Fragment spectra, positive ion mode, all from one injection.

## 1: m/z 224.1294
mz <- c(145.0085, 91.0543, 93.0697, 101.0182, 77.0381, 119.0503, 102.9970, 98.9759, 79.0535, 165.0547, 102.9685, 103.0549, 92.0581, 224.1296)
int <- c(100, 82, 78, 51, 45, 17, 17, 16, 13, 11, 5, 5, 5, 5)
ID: The ion is C12H18NO3+. Retention 11 s.
Fragment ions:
- m/z 77.0381 C6H5+
- m/z 79.0535 C6H7+
- m/z 91.0543 C7H7+
- m/z 93.0697 C7H9+
- m/z 103.0549 C8H7+
- m/z 119.0503 C8H7O+
- m/z 165.0547 C9H9O3+
- m/z 224.1296 C12H18NO3+ (precursor)

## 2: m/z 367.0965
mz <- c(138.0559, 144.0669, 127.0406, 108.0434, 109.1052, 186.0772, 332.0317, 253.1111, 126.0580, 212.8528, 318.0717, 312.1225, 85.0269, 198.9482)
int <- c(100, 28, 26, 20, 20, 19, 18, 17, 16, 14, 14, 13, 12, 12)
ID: Fragments with one fitting formula: 144.0669 C6H10NO3+, 138.0559 C7H8NO2+. Retention 18 s.

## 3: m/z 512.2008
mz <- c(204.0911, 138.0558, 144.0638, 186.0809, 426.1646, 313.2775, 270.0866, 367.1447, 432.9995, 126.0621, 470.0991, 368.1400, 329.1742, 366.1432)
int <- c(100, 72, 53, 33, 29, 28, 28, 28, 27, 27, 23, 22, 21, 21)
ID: The ion is C20H34NO14+. Retention 20 s.

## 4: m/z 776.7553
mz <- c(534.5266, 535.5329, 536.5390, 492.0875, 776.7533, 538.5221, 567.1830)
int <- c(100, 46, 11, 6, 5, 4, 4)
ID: Tentative composition C50H98NO4+. Retention 21 s.
Fragment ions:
- m/z 534.5266 C35H68NO2+
- m/z 538.5221 C34H68NO3+
- m/z 776.7533 C50H98NO4+ (precursor)

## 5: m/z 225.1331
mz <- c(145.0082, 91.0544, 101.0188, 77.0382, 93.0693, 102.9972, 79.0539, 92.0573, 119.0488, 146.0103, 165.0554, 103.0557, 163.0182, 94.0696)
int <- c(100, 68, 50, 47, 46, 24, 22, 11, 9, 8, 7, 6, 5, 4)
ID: The ion is C12H18NO3+. The selected precursor is its M+1 isotope peak. Retention 11 s.

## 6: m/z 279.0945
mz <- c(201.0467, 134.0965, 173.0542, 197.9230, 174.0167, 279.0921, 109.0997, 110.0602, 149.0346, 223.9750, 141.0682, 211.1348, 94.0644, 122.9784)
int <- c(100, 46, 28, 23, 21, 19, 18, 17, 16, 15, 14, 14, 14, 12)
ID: The ion is C18H16OP+. A better scan would help confirm this. Much of the strong signal is not assigned to this ion. Retention 15 s.

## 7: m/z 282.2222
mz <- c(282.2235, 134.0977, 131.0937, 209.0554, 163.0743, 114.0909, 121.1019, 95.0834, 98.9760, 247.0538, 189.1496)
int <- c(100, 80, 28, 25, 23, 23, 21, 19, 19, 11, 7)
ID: Tentative composition C20H28N+. A better scan would help confirm this. Retention 5 s.

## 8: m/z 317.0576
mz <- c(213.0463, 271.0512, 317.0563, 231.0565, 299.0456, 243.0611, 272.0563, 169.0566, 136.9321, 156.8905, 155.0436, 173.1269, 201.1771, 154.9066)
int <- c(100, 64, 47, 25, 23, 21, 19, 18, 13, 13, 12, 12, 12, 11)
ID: Ranked ion formulas (unconfirmed): C10H13N4O6S+ 0.33. Losses from the precursor: H2O to 299.0456, CH2O2 to 271.0512, C3H2O3 to 231.0565. Retention 8 s.
